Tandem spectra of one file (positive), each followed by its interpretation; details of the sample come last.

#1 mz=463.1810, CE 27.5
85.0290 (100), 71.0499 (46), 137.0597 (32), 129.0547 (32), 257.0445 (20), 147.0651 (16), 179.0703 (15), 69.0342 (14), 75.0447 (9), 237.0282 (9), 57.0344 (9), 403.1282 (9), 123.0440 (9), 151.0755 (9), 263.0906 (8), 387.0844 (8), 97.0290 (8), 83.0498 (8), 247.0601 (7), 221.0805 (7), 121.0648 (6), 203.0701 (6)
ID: [M+H]+ of C20H30O12; probably Forsythoside E, CC1OC(OCC2OC(OCCc3ccc(O)c(O)c3)C(O)C(O)C2O)C(O)C(O)C1O or a near isomer. Likely class: Organooxygen compounds. (p = 0.83).

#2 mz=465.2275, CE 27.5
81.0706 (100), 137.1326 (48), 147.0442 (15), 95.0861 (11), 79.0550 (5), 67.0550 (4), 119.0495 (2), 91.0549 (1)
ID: Best ion formula, uncertain: C28H33O6+. (p = 0.70).

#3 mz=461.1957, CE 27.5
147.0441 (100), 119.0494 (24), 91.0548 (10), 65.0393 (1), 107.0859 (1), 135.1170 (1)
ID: Best ion formula, uncertain: C28H29O6+. (p = 0.65).

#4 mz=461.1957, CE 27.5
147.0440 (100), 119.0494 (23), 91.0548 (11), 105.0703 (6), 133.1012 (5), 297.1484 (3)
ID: Best ion formula, uncertain: C28H29O6+. (p = 0.65).

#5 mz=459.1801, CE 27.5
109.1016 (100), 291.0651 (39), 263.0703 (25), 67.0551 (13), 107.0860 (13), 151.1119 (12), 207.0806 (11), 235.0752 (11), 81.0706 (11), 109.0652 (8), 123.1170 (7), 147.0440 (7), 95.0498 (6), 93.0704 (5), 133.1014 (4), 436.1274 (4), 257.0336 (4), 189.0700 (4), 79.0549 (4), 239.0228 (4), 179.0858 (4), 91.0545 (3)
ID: By mass alone: 151.1119 C10H15O+, 123.1170 C9H15+, 109.1016 C8H13+, 109.0652 C7H9O+, 107.0860 C8H11+, 95.0498 C6H7O+, 93.0704 C7H9+, 81.0706 C6H9+. Formula candidates: C28H27O6+, score 0.82; C20H31N2O8S+, score 0.13.

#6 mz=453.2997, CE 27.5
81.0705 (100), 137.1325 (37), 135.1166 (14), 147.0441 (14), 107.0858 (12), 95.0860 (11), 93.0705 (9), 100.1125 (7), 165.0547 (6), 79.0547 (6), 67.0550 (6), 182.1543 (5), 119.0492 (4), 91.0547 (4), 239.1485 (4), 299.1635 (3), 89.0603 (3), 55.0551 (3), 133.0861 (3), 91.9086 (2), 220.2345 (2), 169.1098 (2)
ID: Best ion formula, uncertain: C29H41O4+. (p = 0.76).

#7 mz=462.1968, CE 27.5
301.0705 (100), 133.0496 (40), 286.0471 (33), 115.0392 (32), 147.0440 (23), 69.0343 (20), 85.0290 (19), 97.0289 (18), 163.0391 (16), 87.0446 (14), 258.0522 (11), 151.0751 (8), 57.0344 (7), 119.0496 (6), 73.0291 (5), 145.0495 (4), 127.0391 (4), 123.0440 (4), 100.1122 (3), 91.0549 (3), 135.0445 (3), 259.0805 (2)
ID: Best ion formula, uncertain: C20H32NO11+. (p = 0.55).
Possible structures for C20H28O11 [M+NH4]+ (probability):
- Makomotine A, C=Cc1ccc(OC2OC(COC3OCC(O)(CO)C3O)C(O)C(O)C2O)c(OC)c1 0.05
- C=CCc1ccc(O)c(OC2OC(COC3OC(CO)C(O)C3O)C(O)C(O)C2O)c1 0.04
- Manglieside B, C=CCc1ccc(O)c(OC2OC(COC3OCC(O)(CO)C3O)C(O)C(O)C2O)c1 0.04
- not listed 0.87

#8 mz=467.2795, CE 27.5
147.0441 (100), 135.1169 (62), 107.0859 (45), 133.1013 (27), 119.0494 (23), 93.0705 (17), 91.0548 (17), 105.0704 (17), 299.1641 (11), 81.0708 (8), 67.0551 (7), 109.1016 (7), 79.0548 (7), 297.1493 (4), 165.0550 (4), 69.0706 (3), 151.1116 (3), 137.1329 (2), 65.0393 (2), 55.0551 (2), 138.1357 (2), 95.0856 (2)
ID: Best ion formula, uncertain: C29H39O5+. Likely class: Prenol lipids. (p = 0.86).

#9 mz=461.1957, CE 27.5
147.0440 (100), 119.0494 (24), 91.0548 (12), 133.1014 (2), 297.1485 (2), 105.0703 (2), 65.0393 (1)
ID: Best ion formula, uncertain: C28H29O6+. (p = 0.65).

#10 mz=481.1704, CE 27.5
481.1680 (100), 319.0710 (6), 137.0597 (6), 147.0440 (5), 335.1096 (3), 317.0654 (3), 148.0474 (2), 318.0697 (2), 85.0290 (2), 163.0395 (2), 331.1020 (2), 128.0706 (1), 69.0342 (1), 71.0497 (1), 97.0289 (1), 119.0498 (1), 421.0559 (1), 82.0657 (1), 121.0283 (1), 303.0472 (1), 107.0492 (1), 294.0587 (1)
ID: By mass alone: 128.0706 C6H10NO2+, 107.0492 C7H7O+, 97.0289 C5H5O2+, 85.0290 C4H5O2+, 82.0657 C5H8N+, 71.0497 C4H7O+, 69.0342 C4H5O+.

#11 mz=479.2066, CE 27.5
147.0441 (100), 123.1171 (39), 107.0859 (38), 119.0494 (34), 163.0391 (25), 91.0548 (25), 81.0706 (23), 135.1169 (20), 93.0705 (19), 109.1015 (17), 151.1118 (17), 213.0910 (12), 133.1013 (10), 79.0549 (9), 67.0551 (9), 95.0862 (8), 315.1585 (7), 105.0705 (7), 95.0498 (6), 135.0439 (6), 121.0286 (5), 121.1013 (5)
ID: Best ion formula, uncertain: C28H31O7+. (p = 0.70).

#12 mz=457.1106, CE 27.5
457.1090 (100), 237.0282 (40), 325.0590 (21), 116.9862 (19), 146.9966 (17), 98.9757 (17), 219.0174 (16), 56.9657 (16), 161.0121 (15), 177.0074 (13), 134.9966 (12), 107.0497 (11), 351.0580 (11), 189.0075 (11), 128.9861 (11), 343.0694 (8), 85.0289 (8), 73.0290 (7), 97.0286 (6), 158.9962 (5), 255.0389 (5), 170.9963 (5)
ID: By mass alone: 107.0497 C7H7O+, 97.0286 C5H5O2+, 85.0289 C4H5O2+, 73.0290 C3H5O2+.

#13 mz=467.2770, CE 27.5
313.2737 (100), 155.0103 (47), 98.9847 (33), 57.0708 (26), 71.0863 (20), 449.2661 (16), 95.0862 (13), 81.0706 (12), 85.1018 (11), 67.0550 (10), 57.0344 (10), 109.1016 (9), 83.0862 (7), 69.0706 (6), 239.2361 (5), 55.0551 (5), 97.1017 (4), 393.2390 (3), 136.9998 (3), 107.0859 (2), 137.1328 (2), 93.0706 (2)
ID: Losses from the precursor: H2O to 449.2661. Best ion formula, uncertain: C22H44O8P+. Likely class: Glycerophospholipids. (p = 0.68).

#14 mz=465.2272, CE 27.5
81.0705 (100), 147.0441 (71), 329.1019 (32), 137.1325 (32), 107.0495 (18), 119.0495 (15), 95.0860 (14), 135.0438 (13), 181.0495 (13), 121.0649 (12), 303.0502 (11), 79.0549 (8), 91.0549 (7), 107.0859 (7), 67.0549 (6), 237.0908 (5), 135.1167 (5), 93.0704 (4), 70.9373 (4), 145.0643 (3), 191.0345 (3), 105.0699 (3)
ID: Best ion formula, uncertain: C28H33O6+. (p = 0.53).

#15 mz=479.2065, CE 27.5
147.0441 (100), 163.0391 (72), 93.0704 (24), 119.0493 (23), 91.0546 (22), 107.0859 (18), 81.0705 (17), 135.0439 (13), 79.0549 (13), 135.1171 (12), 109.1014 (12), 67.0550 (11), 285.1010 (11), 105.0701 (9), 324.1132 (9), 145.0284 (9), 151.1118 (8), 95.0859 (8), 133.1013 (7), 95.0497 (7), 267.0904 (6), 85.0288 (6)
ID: Best ion formula, uncertain: C28H31O7+. (p = 0.70).

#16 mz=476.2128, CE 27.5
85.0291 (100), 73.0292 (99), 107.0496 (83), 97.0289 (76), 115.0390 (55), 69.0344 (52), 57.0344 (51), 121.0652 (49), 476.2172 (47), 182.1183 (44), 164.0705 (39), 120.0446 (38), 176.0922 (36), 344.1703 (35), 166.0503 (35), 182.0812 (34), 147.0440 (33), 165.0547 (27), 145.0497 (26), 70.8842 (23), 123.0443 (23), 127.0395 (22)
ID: Losses from the precursor: C5H8O4 to 344.1703. The ion is C21H34NO11+. (p = 0.96).
Possible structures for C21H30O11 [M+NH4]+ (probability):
- Gein, C=CCc1ccc(OC2OC(COC3OCC(O)C(O)C3O)C(O)C(O)C2O)c(OC)c1 0.23
- not listed 0.77

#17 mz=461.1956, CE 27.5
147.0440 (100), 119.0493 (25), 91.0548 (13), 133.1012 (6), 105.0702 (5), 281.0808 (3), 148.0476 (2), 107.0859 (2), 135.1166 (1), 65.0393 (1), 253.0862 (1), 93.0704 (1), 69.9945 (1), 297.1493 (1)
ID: Best ion formula, uncertain: C28H29O6+. (p = 0.65).

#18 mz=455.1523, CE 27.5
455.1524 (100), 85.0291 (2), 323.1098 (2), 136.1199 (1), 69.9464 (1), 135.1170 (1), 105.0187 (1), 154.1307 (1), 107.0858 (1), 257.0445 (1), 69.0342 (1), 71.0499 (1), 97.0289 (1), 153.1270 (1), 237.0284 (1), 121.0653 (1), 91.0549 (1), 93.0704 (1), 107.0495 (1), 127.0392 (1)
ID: Losses from the precursor: C5H8O4 to 323.1098. [M+Na]+ of C19H28O11; a weak lead is Darendoside A, OCC1OC(OCCc2ccc(O)cc2)C(OC2OCC(O)(CO)C2O)C(O)C1O or something close to it. (p = 0.62).

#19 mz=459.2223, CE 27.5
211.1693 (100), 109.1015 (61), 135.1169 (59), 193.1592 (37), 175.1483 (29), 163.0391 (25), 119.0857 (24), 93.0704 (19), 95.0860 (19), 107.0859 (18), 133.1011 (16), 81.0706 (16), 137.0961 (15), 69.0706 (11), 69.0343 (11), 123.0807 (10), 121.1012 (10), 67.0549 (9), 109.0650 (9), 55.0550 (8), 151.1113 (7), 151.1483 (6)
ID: Losses from the precursor: C12H20O10 to 135.1169. [M+H]+ of C22H34O10; a weak lead is CC1=CC(=O)CC(C)(C)C1CCC(C)OC1OC(COC(=O)CC(=O)O)C(O)C(O)C1O or something close to it. Likely class: Fatty Acyls. (p = 0.67).
Possible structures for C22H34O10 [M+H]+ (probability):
- CC1=CC(=O)CC(C)(C)C1CCC(C)OC1OC(COC(=O)CC(=O)O)C(O)C(O)C1O 0.67
- not listed 0.33

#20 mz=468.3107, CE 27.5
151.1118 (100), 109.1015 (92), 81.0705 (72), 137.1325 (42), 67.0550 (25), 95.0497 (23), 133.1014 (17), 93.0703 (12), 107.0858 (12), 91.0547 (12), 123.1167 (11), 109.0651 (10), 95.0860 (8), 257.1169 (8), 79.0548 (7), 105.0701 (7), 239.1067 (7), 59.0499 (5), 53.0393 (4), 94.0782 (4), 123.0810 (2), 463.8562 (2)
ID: Best ion formula, uncertain: C29H42NO4+. (p = 0.77).

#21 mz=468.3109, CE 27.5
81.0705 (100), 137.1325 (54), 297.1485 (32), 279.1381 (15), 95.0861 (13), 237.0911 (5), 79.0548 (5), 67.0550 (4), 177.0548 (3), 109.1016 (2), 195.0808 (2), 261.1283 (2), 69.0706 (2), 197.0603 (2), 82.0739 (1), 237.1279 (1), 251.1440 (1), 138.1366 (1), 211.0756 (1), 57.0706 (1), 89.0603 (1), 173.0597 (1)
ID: Likely formula C29H38O4 ([M+NH4]+, ion C29H42NO4+). (p = 0.84).

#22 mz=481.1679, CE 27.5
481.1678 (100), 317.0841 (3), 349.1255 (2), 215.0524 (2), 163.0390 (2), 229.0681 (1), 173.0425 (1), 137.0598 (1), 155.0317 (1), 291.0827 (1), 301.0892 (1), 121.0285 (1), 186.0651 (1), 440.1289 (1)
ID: Losses from the precursor: C5H8O4 to 349.1255. [M+Na]+ of C21H30O11; a weak lead is Gein, C=CCc1ccc(OC2OC(COC3OCC(O)C(O)C3O)C(O)C(O)C2O)c(OC)c1 or something close to it. (p = 0.52).
Possible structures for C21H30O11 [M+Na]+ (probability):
- Gein, C=CCc1ccc(OC2OC(COC3OCC(O)C(O)C3O)C(O)C(O)C2O)c(OC)c1 0.14
- Eugenol O-[a-Arabinofuranosyl-(1->6)-b-glucopyranoside], C=CCc1ccc(OC2OC(COC3OC(CO)C(O)C3O)C(O)C(O)C2O)c(OC)c1 0.09
- 2-Methoxy-4-allylphenyl 6-O-apio-furanosyl-glucopyranoside, C=CCc1ccc(OC2OC(COC3OCC(O)(CO)C3O)C(O)C(O)C2O)c(OC)c1 0.09
- not listed 0.68

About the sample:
Organism listed for the study: Michelia maudiae
MS platform: Q Exactive
Data set: Reference metabolome of Michelia maudiae, several tissues, redundant spectra removed
